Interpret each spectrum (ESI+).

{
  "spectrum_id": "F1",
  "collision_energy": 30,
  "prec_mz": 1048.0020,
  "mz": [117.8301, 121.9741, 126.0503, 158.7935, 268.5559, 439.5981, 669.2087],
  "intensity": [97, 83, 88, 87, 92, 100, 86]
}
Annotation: Tentative composition C66H131N2O6+. This ion alone may not settle the call. Much of the strong signal is not assigned to this ion. It comes off at 22.2 min.

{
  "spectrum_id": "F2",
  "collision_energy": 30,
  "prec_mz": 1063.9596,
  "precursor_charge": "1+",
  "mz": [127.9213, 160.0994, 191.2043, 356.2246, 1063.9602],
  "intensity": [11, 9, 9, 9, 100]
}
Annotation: Composition C68H128NaO6+; not identified further. This ion alone may not settle the call. It comes off at 22.3 min.

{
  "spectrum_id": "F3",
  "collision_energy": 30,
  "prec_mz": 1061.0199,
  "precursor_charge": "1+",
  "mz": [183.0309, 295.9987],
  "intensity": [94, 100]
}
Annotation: Tentative composition C68H134NO6+. This scan alone may not settle the call. Much of the strong signal is not assigned to this ion. It comes off at 22.6 min.

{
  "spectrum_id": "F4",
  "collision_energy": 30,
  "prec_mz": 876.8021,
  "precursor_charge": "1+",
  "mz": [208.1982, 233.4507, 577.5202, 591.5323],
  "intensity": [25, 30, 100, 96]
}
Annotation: Tentative composition C55H106NO6+. It comes off at 22.3 min.

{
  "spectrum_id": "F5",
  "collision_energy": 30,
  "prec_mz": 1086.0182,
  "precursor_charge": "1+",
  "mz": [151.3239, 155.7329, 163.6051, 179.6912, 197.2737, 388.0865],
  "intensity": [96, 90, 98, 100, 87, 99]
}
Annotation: Tentative composition C69H133N2O6+. This ion alone may not settle the call. Much of the strong signal is not assigned to this ion. It comes off at 22.2 min.

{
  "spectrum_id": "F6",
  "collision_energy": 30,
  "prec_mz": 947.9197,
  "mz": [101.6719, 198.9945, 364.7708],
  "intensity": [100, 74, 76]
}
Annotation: Tentative composition C61H120NO5+. The selected precursor is its M+1 isotope peak. The spectrum may be mixed. It comes off at 22.0 min.

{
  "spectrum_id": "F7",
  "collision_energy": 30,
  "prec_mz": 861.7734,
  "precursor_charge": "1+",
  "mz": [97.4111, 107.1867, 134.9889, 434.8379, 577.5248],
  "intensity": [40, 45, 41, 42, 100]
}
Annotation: Tentative composition C54H102NO6+. The selected precursor is its M+1 isotope peak. It comes off at 22.9 min.

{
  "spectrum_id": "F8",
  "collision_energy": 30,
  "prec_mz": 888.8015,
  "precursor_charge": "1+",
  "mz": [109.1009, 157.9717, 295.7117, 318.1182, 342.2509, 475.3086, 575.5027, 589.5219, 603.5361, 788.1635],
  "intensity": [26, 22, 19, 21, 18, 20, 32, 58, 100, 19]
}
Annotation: Composition C56H106NO6+; not identified further. It comes off at 22.9 min.

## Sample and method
Sample origin: Caenorhabditis elegans
Acquired on: Thermo Orbitrap ID-X Tribrid
Material: whole worms (day 1 adults)
Method: positive mode lipidomics, C18
Time: day 1 adult
Medium: NGM plates with OP50, 51 mM NaCl
Genotype: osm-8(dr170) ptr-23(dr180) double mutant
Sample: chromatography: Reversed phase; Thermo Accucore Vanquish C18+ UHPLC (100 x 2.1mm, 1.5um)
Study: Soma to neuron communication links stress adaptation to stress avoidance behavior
